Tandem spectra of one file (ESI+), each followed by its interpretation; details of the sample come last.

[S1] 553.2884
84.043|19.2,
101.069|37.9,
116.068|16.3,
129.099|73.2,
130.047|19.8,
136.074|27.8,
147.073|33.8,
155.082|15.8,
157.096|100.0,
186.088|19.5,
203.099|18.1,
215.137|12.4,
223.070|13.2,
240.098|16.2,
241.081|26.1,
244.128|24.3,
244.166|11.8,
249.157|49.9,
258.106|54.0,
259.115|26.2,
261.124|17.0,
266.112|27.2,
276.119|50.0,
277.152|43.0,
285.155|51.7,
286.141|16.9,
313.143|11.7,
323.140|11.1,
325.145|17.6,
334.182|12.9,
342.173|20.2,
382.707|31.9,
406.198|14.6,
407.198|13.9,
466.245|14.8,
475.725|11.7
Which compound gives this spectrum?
By mass alone: 147.073 C5H11N2O3+, 116.068 C5H10NO2+, 101.069 C4H9N2O+. Formula: undetermined. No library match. Retention time: 171 s.

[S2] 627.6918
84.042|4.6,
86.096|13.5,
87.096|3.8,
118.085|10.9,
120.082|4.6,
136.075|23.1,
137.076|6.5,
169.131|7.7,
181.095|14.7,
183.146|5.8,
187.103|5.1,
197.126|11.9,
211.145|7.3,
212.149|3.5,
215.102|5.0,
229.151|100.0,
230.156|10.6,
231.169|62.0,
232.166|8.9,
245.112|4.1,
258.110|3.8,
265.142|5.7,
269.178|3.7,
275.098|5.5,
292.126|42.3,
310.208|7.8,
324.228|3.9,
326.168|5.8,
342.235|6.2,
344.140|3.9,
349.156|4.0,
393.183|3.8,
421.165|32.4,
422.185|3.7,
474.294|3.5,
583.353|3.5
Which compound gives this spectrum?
By mass alone: 118.085 C5H12NO2+, 86.096 C5H12N+. Formula: undetermined. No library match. Retention time: 274 s.

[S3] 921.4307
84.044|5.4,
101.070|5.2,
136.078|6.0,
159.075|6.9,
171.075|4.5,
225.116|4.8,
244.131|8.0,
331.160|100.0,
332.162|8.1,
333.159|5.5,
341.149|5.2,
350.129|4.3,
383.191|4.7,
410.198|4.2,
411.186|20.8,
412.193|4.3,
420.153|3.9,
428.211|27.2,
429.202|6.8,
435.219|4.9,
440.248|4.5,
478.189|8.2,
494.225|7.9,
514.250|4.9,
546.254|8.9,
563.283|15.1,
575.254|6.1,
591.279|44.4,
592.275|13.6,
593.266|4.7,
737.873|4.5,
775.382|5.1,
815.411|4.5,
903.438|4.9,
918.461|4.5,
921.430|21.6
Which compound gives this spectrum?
By mass alone: 101.070 C4H9N2O+, 84.044 C4H6NO+. Formula: undetermined. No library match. Retention time: 193 s.

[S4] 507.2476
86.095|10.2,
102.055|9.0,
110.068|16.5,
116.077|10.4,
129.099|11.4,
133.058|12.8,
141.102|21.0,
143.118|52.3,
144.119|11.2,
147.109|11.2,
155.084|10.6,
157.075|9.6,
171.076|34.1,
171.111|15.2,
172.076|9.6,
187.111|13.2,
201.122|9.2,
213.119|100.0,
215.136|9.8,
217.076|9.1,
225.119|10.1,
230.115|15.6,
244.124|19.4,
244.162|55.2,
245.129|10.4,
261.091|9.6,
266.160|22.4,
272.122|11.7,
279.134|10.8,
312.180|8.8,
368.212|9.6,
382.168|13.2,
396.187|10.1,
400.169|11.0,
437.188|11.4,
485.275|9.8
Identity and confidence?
By mass alone: 143.118 C7H15N2O+, 102.055 C4H8NO2+, 86.095 C5H12N+. Formula: undetermined. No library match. Retention time: 180 s.

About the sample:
Organism or sample type: Mus musculus
MS platform: maXis
Preparation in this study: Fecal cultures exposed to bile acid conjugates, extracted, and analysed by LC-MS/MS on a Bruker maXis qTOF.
Sample: material: fecal culture; method: LC-MS maXis; treatment: Phe-conjugated bile acid; dose: 50 uM
Dataset: Fecul Cultures with Microbially Conjugated Bile Acids
Accession: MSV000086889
